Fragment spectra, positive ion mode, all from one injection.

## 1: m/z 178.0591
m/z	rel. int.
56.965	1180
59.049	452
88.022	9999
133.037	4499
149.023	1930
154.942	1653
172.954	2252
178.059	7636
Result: Neutral losses: CH3NO to 133.037. Tentative composition C6H9N3NaO2+. This ion alone may not settle the call. Some main peaks are unassigned, so the spectrum may be mixed. Elutes at 1105 s.

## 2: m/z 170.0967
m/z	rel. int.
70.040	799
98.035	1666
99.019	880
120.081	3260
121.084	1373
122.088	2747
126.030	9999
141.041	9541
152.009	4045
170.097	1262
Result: No confident formula. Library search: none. Elutes at 356 s.

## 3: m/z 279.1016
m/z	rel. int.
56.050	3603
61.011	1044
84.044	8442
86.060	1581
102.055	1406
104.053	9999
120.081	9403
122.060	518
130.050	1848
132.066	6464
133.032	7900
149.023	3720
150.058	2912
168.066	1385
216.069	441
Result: Neutral losses: C5H7NO3 to 150.058. Fragments: 149.023 C8H5O3+, 133.032 C5H9O2S+, 132.066 C5H10NO3+, 120.081 C8H10N+, 104.053 C4H10NS+, 84.044 C4H6NO+. [M+H]+ of C10H18N2O5S, probably gamma-Glutamylmethionine, CSCCC(NC(=O)CCC(N)C(=O)O)C(=O)O. Class: Carboxylic acids and derivatives. (p = 0.82). Elutes at 406 s.
Structure candidates for C10H18N2O5S [M+H]+, most likely first: gamma-Glutamylmethionine, CSCCC(NC(=O)CCC(N)C(=O)O)C(=O)O (0.82); none of these (0.18)

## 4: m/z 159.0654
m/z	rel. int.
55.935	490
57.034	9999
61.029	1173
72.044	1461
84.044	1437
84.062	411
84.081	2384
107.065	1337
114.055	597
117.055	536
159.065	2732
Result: By mass alone: 117.055 C5H9O3+, 114.055 C5H8NO2+, 84.044 C4H6NO+, 61.029 C2H5O2+, 57.034 C3H5O+. No confident formula. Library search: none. Elutes at 946 s.

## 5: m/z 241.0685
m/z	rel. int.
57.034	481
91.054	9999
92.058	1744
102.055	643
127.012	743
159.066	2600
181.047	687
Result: C9H14NaO6+; most likely C9H14O6 as [M+Na]+. No structure assigned. This ion alone may not settle the call. (p = 0.87). Elutes at 883 s.

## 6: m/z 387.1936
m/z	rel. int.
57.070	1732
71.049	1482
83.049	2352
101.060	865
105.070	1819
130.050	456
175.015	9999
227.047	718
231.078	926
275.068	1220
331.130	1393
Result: Neutral losses: C4H8 to 331.130. Tentative composition C21H27N2O5+. Elutes at 125 s.

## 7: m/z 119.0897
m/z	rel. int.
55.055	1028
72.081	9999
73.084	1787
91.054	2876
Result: The ion is C5H12NO2+. Class: Carboxylic acids and derivatives. The selected precursor is its M+1 isotope peak. (p = 0.97). Elutes at 447 s.

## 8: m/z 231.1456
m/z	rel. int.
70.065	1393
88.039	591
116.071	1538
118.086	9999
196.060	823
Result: C9H19N4O3+; most likely C9H19N4O3 as [M]+. No structure assigned. (p = 0.71). Elutes at 504 s.
Structure candidates for C9H19N4O3 [M]+, most likely first: C[N+](C)(C)CC(=O)OCCOCCN=[N+]=[N-] (in silico) (0.16); none of these (0.84)

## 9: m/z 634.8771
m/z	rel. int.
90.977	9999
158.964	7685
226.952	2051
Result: Probably not a sample metabolite as such: salt cluster ion, C9H9O18Na10+. (p = 0.89). Elutes at 785 s.

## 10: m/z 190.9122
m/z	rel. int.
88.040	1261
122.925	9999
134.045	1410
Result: Probably not a sample metabolite as such: salt cluster ion, C2H2O4NaK2+. (p = 0.94). Elutes at 709 s.

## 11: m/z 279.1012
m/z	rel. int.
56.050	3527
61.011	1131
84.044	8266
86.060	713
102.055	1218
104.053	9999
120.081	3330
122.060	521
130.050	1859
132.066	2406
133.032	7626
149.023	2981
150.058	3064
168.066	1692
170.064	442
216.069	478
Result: Neutral losses: C5H7NO3 to 150.058. [M+H]+ of C10H18N2O5S, probably gamma-Glutamylmethionine, CSCCC(NC(=O)CCC(N)C(=O)O)C(=O)O. (p = 0.80). Elutes at 375 s.
Structure candidates for C10H18N2O5S [M+H]+, most likely first: gamma-Glutamylmethionine, CSCCC(NC(=O)CCC(N)C(=O)O)C(=O)O (0.80); none of these (0.20)

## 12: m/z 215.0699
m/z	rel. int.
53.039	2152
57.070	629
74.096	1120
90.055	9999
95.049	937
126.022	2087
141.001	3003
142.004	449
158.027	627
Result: By mass alone: 95.049 C6H7O+, 90.055 C3H8NO2+, 74.096 C4H12N+, 57.070 C4H9+, 53.039 C4H5+. No confident formula. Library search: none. Elutes at 551 s.

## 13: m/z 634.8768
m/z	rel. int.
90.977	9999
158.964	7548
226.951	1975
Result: Probably not a sample metabolite as such: salt cluster ion, C9H9O18Na10+. (p = 0.89). Elutes at 816 s.

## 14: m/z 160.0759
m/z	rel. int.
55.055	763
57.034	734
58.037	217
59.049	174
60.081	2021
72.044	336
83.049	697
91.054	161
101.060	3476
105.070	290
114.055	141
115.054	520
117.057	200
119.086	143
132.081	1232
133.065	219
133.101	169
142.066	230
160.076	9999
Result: Neutral losses: CO to 132.081, CH3NO to 115.054. C10H10NO+; most likely C10H9NO as [M+H]+. No structure assigned. Elutes at 481 s.

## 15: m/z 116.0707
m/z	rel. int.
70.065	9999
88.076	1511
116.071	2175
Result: Neutral losses: CO to 88.076, CH2O2 to 70.065. Tentatively Proline, O=C(O)C1CCCN1 or a related isomer (C5H9NO2, [M+H]+). Class: Carboxylic acids and derivatives. (p = 0.55). Elutes at 568 s.
Structure candidates for C5H9NO2 [M+H]+, most likely first: Proline, O=C(O)C1CCCN1 (0.46); none of these (0.54)

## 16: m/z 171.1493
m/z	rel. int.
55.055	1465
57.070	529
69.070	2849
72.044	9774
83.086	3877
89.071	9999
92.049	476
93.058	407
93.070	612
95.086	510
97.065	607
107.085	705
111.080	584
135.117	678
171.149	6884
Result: Assigned ions: 89.071 C3H9N2O+, 83.086 C6H11+, 72.044 C3H6NO+, 69.070 C5H9+. Tentatively 3-Cyclohexyl-1,1-dimethylurea, CN(C)C(=O)NC1CCCCC1 (C9H18N2O, [M+H]+). (p = 0.60). Elutes at 127 s.
Structure candidates for C9H18N2O [M+H]+, most likely first: 3-Cyclohexyl-1,1-dimethylurea, CN(C)C(=O)NC1CCCCC1 (0.60); none of these (0.40)

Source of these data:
Organism: Mus musculus
Preparation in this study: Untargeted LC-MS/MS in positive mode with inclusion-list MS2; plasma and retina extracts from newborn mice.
Run details: method: positive mode LC-MS/MS
Dataset: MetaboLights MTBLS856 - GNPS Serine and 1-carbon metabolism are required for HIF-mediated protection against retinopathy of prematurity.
